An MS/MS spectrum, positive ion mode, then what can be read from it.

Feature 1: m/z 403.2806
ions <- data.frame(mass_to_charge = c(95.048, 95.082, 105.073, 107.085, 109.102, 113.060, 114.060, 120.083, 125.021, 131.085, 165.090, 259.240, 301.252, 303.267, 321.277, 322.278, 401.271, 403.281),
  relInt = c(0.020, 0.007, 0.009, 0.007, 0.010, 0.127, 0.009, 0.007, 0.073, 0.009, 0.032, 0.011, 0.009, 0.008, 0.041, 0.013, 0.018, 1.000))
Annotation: Low-mass fragments fit 131.085 C10H11+, 113.060 C6H9O2+, 109.102 C8H13+, 107.085 C8H11+. Eluted at 694 s.

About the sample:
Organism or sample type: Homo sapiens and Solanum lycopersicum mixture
Instrument: maXis
Preparation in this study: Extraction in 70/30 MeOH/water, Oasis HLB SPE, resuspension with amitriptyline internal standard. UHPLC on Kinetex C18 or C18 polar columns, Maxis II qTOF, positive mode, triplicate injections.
Run details: extract: 70/30 methanol/water, SPE Oasis HLB; material: mixture of human serum (NIST SRM 1950), human fecal extracts and tomato seedling extract; serum percent: 0
Study: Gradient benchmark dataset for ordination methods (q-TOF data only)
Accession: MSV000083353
